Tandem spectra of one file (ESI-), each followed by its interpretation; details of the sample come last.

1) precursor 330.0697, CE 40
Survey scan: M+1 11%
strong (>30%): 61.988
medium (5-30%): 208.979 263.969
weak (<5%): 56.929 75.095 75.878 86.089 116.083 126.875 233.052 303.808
No annotation. It comes off at 2.1 min.

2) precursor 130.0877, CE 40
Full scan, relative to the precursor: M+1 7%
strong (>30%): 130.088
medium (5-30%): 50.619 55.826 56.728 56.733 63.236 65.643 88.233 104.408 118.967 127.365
Ion formula C6H12NO2-; adduct and structure open. This scan alone may not settle the call. It comes off at 2.3 min.

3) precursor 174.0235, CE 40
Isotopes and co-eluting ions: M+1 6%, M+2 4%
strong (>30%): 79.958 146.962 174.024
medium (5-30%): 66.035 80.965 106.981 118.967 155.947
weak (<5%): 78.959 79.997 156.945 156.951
[M-H]- of C6H9NO3S; best candidate, uncertain: 2-pyrrol-1-ylethanesulfonic acid, O=S(=O)(O)CCn1cccc1. Estimated probability 0.61. It comes off at 2.4 min.
Candidates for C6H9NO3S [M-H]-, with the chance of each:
2-pyrrol-1-ylethanesulfonic acid, O=S(=O)(O)CCn1cccc1 (61%)
other (39%)
Peak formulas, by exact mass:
66.035 = C4H4N- (loss of C2H4O3S)
80.965 = HO3S- (loss of C6H7N)
106.981 = C2H3O3S- (loss of C4H5N)
174.024 = C6H8NO3S- (precursor)

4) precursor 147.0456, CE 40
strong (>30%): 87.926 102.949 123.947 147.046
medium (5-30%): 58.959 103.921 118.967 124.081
Likely inorganic or metal-containing ion. Estimated probability 0.80. The spectrum may be mixed. It comes off at 2.5 min.

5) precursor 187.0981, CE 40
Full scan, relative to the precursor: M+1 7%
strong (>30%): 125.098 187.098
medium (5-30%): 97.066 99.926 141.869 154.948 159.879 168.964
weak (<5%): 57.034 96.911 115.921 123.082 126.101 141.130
C9H15O4-; most likely C9H16O4 as [M-H]-. No structure assigned. Estimated probability 0.88. It comes off at 2.7 min.
Candidates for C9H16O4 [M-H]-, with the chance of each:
Azelaic acid, O=C(O)CCCCCCCC(=O)O (29%)
other (71%)
Peak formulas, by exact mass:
97.066 = C6H9O- (loss of C3H6O3)
123.082 = C8H11O- (loss of CH2O2 + H2O)
125.098 = C8H13O- (loss of CH2O3)
187.098 = C9H15O4- (precursor)

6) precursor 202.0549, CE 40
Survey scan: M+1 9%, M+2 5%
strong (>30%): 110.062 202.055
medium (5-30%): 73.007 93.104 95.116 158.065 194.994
Tentative composition C8H12NO3S-. Estimated probability 0.81. It comes off at 2.8 min.
Candidates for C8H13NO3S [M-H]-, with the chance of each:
2-[[(E)-3-methylsulfanylprop-2-enoyl]amino]butanoic acid, CCC(NC(=O)C=CSC)C(=O)O (10%)
other (90%)
Peak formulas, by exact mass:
110.062 = C6H8NO- (loss of C2H4O2S)
158.065 = C7H12NOS- (loss of CO2)
202.055 = C8H12NO3S- (precursor)

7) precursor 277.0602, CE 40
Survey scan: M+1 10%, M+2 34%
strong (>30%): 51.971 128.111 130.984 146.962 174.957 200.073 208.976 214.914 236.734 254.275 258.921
Likely inorganic or metal-containing ion. Estimated probability 0.65. It comes off at 2.8 min.

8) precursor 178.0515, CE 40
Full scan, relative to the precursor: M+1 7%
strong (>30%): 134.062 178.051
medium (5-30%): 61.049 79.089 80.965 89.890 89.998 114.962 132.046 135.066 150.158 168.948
Tentative composition C9H8NO3-. The call may need more than this one scan. Estimated probability 0.70. It comes off at 2.9 min.
Peak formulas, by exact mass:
132.046 = C8H6NO- (loss of CH2O2)
134.062 = C8H8NO- (loss of CO2)
178.051 = C9H8NO3- (precursor)

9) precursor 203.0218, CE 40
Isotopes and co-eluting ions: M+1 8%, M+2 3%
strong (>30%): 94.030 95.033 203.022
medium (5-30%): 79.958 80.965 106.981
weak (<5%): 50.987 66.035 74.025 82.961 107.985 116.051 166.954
C7H8NO4S-; most likely C7H9NO4S as [M-H]-. No structure assigned. What was isolated is the M+1 isotope of that ion. Estimated probability 0.92. It comes off at 3.0 min.

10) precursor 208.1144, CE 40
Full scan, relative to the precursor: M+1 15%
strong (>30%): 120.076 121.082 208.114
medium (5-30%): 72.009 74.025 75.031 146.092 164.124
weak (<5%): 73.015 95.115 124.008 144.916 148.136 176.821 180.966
Precursor loses CO2 to 164.124. It comes off at 3.0 min.

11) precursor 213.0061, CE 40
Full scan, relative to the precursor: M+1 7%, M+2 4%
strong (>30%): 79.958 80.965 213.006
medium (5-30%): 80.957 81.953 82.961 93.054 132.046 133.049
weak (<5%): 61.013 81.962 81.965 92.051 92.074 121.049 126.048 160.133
[M-H]- of C8H7NO4S; best candidate, uncertain: Indoxyl sulfate, O=S(=O)(O)Oc1c[nH]c2ccccc12. Likely class: Organic sulfuric acids and derivatives. What was isolated is the M+1 isotope of that ion. Estimated probability 0.61. It comes off at 3.1 min.

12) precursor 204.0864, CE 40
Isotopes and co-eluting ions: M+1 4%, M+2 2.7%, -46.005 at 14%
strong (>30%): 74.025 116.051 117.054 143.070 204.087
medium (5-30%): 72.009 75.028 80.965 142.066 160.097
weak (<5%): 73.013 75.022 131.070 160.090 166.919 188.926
Ion formula C11H11N2O2-; adduct and structure open. What was isolated is the M+1 isotope of that ion. It comes off at 3.1 min.

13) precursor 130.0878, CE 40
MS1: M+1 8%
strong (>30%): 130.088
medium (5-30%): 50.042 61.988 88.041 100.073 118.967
Tentative composition C6H12NO2-. It comes off at 3.4 min.

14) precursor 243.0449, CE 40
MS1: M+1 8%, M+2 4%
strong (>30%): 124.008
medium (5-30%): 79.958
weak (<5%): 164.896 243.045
Tentative composition C9H11N2O4S-. Estimated probability 0.62. It comes off at 3.6 min.
Peak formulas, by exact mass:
124.008 = C2H6NO3S- (loss of C7H5NO)
243.045 = C9H11N2O4S- (precursor)

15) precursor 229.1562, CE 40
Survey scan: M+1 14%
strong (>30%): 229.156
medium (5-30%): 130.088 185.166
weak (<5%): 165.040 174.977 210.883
C11H21N2O3-; most likely C11H22N2O3 as [M-H]-. No structure assigned. Likely class: Carboxylic acids and derivatives. Estimated probability 0.90. It comes off at 3.6 min.
Candidates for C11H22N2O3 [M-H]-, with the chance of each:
Valylleucine, CC(C)CC(NC(=O)C(N)C(C)C)C(=O)O (35%)
2-(5-aminopentanoylamino)-4-methylpentanoic acid, CC(C)CC(NC(=O)CCCCN)C(=O)O (18%)
other (47%)
Peak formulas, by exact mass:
130.088 = C6H12NO2- (loss of C5H9NO)
185.166 = C10H21N2O- (loss of CO2)
229.156 = C11H21N2O3- (precursor)

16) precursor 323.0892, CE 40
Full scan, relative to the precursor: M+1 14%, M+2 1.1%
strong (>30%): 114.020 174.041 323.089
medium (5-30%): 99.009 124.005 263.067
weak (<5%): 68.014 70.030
Precursor loses C2H4O2 to 263.067. Tentative formulas, best first: C14H15N2O7- (96% of fragment height). Top candidate: [M-H]- of C14H16N2O7. Under C14H15N2O7-: fragments: 263.067 C12H11N2O5-, 174.041 C6H8NO5-, 114.020 C4H4NO3-, 99.009 C4H3O3-. It comes off at 3.7 min.

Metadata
Organism or sample type: Homo sapiens
Mass spectrometer: Thermo Q Exactive HF-X Orbitrap
Sample metadata: method: reversed phase C18, negative mode; treatment: beta-glucan plus physiologic carbon sources; material: monocytes (cultured cells); chromatography: Reversed phase; ACQUITY UPLC BEH C18 (100 x 2.1mm,1.7um)
Title: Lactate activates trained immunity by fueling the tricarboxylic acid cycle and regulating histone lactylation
